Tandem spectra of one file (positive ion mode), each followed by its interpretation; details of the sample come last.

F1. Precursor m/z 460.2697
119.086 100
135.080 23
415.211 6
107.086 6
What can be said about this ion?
Formula candidates: C26H38NO6+ (score 0.35, explains 83%). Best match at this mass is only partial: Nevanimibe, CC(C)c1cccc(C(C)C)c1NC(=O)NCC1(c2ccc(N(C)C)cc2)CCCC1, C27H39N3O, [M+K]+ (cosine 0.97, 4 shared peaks). Retention time: 7.7 min.

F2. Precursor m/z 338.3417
338.342 100 C22H44NO+ precursor
83.086 47 C6H11+
97.101 33 C7H13+
95.086 29 C7H11+
321.315 28 C22H41O+
81.070 28 C6H9+
303.305 25 C22H39+
111.117 23 C8H15+
100.076 23 C5H10NO+
135.117 21 C10H15+
149.132 17 C11H17+
109.101 11 C8H13+
107.086 10 C8H11+
111.081 9 C7H11O+
121.101 9 C9H13+
85.101 8 C6H13+
97.065 8 C6H9O+
114.091 7 C6H12NO+
93.070 6 C7H9+
247.242 6
163.148 6 C12H19+
268.265 6 C17H34NO+
123.117 6 C9H15+
252.152 5
86.060 5 C4H8NO+
226.218 4 C14H28NO+
76.007 4
135.153 4
What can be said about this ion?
Ion C22H44NO+, likely [M+H]+ of C22H43NO; structure open. Likely class: Fatty Acyls. Retention time: 7.7 min.

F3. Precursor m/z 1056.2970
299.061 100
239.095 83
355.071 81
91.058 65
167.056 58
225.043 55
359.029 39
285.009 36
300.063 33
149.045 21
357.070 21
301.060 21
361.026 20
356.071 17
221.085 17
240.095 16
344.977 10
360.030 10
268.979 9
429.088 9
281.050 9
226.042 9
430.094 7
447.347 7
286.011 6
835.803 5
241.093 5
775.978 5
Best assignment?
Likely siloxane background ion. Retention time: 7.9 min.

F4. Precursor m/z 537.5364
282.279 100 C18H36NO+
281.295 30 C18H37N2+
299.305 24 C18H39N2O+
537.533 11 C34H69N2O2+ precursor
300.063 4
299.060 4
What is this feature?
[M+H]+ of C34H68N2O2; probably N-[2-(hexadecanoylamino)ethyl]hexadecanamide, CCCCCCCCCCCCCCCC(=O)NCCNC(=O)CCCCCCCCCCCCCCC or a near isomer. Retention time: 7.9 min.
Ranked candidates for C34H68N2O2 [M+H]+: N-[2-(hexadecanoylamino)ethyl]hexadecanamide, CCCCCCCCCCCCCCCC(=O)NCCNC(=O)CCCCCCCCCCCCCCC (0.73); 2-hexyl-N-[2-(2-hexyldecanoylamino)ethyl]decanamide, CCCCCCCCC(CCCCCC)C(=O)NCCNC(=O)C(CCCCCC)CCCCCCCC (0.04); none of these (0.23)

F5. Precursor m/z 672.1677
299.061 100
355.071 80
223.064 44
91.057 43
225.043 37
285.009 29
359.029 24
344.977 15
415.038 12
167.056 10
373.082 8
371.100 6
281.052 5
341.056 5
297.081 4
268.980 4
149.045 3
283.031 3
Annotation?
Likely siloxane background ion. Retention time: 7.9 min.

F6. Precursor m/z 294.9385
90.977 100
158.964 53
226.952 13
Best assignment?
Likely inorganic or metal-containing ion. Retention time: 7.9 min.

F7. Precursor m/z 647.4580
647.460 100 C42H64O3P+ precursor
291.113 18 C16H20O3P+
347.178 17
147.117 15 C11H15+
441.292 12
235.052 8 C12H12O3P+
591.396 4 C38H56O3P+
219.063 2
133.101 2 C10H13+
103.929 2
162.048 2
Annotation?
Tentatively Irgafos 168, CC(C)(C)c1ccc(OP(Oc2ccc(C(C)(C)C)cc2C(C)(C)C)Oc2ccc(C(C)(C)C)cc2C(C)(C)C)c(C(C)(C)C)c1 (C42H63O3P, [M+H]+). Likely class: Benzene and substituted derivatives. Retention time: 7.9 min.
Ranked candidates for C42H63O3P [M+H]+: Irgafos 168, CC(C)(C)c1ccc(OP(Oc2ccc(C(C)(C)C)cc2C(C)(C)C)Oc2ccc(C(C)(C)C)cc2C(C)(C)C)c(C(C)(C)C)c1 (0.61); tris(3,5-ditert-butylphenyl) phosphite, CC(C)(C)c1cc(OP(Oc2cc(C(C)(C)C)cc(C(C)(C)C)c2)Oc2cc(C(C)(C)C)cc(C(C)(C)C)c2)cc(C(C)(C)C)c1 (0.04); none of these (0.35)

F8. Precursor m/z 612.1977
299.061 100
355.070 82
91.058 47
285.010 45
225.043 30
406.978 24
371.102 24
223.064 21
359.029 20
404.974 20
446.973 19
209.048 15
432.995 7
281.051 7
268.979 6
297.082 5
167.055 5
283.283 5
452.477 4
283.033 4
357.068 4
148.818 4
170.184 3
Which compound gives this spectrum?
Likely siloxane background ion. Retention time: 7.9 min.

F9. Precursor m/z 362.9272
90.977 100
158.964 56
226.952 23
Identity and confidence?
Likely inorganic or metal-containing ion. Retention time: 8.0 min.

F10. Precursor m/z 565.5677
282.279 100 C18H36NO+
310.310 83 C20H40NO+
281.294 30 C18H37N2+
309.325 27 C20H41N2+
327.337 20 C20H43N2O+
299.306 19 C18H39N2O+
565.568 18 C36H73N2O2+ precursor
What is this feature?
[M+H]+ of C36H72N2O2; probably N-[2-(hexadecanoylamino)ethyl]octadecanamide, CCCCCCCCCCCCCCCCCC(=O)NCCNC(=O)CCCCCCCCCCCCCCC or a near isomer. Likely class: Fatty Acyls. Retention time: 8.0 min.
Ranked candidates for C36H72N2O2 [M+H]+: N-[2-(hexadecanoylamino)ethyl]octadecanamide, CCCCCCCCCCCCCCCCCC(=O)NCCNC(=O)CCCCCCCCCCCCCCC (0.73); none of these (0.27)

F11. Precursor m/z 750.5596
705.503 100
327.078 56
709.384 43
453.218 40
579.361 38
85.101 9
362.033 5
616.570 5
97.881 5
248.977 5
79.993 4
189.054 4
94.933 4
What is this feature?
Losses from the precursor: C2H7N to 705.503. No formula scored well. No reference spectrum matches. Retention time: 8.0 min.

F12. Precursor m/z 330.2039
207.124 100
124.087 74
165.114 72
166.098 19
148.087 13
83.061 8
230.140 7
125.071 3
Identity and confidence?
Formula candidates: C15H28N3O5+ (score 0.44, explains 100%). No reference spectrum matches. Retention time: 8.1 min.

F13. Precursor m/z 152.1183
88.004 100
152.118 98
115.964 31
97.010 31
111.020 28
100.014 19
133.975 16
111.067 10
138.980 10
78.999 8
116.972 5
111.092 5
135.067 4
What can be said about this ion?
Best ion formula, uncertain: C8H14N3+. This spectrum alone may not be enough to confirm it. Some main peaks are unassigned, so the spectrum may be mixed. Retention time: 8.1 min.

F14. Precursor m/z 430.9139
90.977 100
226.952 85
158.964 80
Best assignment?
Likely inorganic or metal-containing ion. Retention time: 8.1 min.

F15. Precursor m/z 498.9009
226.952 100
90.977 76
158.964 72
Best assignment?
Likely salt cluster ion: C7H3O10F6Na6+. Retention time: 8.1 min.

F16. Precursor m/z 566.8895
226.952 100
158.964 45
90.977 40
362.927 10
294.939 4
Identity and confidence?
Likely inorganic or metal-containing ion. Retention time: 8.1 min.

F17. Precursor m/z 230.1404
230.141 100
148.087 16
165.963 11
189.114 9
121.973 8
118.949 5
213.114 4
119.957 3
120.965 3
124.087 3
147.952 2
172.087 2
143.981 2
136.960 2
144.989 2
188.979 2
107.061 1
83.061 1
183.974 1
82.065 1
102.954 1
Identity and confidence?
Best ion formula, uncertain: C12H16N5+. Retention time: 8.1 min.

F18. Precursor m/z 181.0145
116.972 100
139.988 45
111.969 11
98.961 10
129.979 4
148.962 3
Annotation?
Likely inorganic or metal-containing ion. Retention time: 8.1 min.

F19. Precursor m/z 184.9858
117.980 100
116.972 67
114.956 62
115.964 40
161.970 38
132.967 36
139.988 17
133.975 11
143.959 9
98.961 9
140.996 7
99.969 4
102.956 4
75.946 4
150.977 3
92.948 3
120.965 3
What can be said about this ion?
Likely inorganic or metal-containing ion. Retention time: 8.1 min.

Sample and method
Acquired on: Q-Exactive
Study design: Non-targeted LC-MS/MS of dissolved organic matter extracts from seawater at a pier. Runs appear to cover different sample volumes or extraction amounts (100, 500, 1000, 1L1g) with five replicates each plus blanks.
Sample: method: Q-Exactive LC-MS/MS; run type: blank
Title: DOM Scripps Pier - 02162016
Keywords: dissolved organic matter, metabolomics, non-targted LC-MS/MS
Accession: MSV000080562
